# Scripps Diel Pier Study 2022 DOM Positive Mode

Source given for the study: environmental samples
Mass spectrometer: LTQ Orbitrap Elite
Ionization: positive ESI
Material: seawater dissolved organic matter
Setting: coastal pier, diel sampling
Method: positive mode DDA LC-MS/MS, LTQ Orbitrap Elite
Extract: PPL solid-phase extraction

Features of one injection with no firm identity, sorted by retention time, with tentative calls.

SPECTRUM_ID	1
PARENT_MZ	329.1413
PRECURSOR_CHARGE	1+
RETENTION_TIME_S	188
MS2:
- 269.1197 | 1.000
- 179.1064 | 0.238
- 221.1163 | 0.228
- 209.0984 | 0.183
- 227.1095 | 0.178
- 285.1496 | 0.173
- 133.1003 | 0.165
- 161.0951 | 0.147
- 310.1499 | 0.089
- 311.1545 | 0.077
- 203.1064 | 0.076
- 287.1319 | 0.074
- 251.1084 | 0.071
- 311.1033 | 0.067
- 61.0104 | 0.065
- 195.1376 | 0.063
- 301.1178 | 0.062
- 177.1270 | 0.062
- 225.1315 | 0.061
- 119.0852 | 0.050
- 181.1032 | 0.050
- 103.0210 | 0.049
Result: Losses from the precursor: CO2 to 285.1496, C2H4O2 to 269.1197. Tentative formulas, best first: C16H25O5S+, score 0.76. If right, neutral C16H24O5S, [M+H]+. Under C16H25O5S+: main product ions: 269.1197 C14H21O3S+, 251.1084 C14H19O2S+, 227.1095 C12H19O2S+, 221.1163 C13H17O3+, 209.0984 C12H17OS+, 203.1064 C13H15O2+, 195.1376 C12H19O2+, 181.1032 C11H17S+, 179.1064 C11H15O2+, 177.1270 C12H17O+, 161.0951 C11H13O+, 133.1003 C10H13+, 119.0852 C9H11+, 103.0210 C4H7OS+, 61.0104 C2H5S+.

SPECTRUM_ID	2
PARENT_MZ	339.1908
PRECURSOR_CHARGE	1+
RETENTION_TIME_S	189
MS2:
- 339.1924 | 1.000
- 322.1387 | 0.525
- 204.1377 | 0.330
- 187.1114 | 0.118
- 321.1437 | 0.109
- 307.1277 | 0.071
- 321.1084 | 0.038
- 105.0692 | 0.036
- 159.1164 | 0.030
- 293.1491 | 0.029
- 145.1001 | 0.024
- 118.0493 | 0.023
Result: Small ions: 159.1164 C12H15+, 105.0692 C8H9+.

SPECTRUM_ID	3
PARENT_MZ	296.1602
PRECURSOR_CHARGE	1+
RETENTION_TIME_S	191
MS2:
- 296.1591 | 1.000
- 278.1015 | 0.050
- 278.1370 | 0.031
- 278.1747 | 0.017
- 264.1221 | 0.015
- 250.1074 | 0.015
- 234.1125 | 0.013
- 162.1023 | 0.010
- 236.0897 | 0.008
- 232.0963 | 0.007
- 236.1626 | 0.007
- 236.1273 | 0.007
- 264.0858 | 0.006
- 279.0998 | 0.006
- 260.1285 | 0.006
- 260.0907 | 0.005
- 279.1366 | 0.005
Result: Tentative composition C14H22N3O4+. This scan alone may not settle the call.

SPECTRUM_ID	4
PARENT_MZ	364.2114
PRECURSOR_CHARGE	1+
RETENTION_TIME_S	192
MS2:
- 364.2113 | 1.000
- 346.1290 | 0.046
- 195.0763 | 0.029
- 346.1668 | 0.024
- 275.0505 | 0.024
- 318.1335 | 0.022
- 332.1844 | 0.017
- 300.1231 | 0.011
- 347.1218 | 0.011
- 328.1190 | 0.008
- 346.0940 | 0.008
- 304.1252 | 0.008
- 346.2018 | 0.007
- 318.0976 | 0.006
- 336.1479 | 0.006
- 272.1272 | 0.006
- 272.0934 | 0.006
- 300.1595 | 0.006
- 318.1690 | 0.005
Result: Losses from the precursor: CH4O to 332.1844, C2H6O to 318.1690.

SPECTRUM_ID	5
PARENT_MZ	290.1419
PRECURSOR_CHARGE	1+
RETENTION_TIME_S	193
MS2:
- 290.1408 | 1.000 = C13H24NO4S+ (precursor)
- 99.0436 | 0.186 = C5H7O2+ loss of C8H17NO2S
- 231.0684 | 0.032 = C10H15O4S+ loss of C3H9N
- 83.0598 | 0.017
- 272.1105 | 0.016
Result: Ion formula C13H24NO4S+; adduct and structure open. This scan alone may not settle the call. Confidence 0.93.

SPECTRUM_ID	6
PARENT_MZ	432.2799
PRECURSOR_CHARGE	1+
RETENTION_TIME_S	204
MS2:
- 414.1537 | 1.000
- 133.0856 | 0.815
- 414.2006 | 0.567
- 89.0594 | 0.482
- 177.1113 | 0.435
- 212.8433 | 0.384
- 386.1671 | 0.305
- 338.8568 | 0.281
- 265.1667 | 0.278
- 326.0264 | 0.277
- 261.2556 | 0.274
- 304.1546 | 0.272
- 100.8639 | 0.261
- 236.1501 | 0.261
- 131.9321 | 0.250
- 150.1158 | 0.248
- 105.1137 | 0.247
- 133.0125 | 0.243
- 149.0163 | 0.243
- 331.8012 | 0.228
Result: Ion formula C18H42NO10+; adduct and structure open. This scan alone may not settle the call.

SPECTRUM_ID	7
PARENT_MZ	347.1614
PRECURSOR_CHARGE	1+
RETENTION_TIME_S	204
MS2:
- 347.1604 | 1.000 = C18H23N2O5+ (precursor)
- 315.1322 | 0.055 = C17H19N2O4+ loss of CH4O
- 329.1493 | 0.016 = C18H21N2O4+ loss of H2O
- 329.1128 | 0.010
- 301.1557 | 0.009
- 315.0968 | 0.008
- 319.1281 | 0.008 = C16H19N2O5+ loss of C2H4
- 182.8212 | 0.007
- 329.1888 | 0.007
- 303.1674 | 0.005
- 137.0585 | 0.005 = C8H9O2+
- 287.1065 | 0.005
Result: Tentatively COc1cc(-c2nc3c(n2O)C(=O)CC(C)(C)C3)cc(OC)c1OC (C18H22N2O5, [M+H]+). Confidence 0.68.
Candidates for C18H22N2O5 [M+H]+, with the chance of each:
  COc1cc(-c2nc3c(n2O)C(=O)CC(C)(C)C3)cc(OC)c1OC, p=0.68
  other, p=0.32

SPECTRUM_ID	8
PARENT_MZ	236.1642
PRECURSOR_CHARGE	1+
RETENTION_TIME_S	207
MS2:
- 236.1639 | 1.000 = C14H22NO2+ (precursor)
- 218.1535 | 0.062 = C14H20NO+ loss of H2O
- 204.1016 | 0.014
- 219.1140 | 0.007
- 219.1567 | 0.007
- 218.1175 | 0.006
Result: C14H22NO2+; most likely C14H21NO2 as [M+H]+. No structure assigned. Confidence 0.89.
Candidates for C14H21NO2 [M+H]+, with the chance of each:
  N,O-Didesmethyltramadol, CNCC1CCCCC1(O)c1cccc(O)c1, p=0.10
  6-(2-phenylethylamino)hexanoic acid, O=C(O)CCCCCNCCc1ccccc1, p=0.07
  other, p=0.83
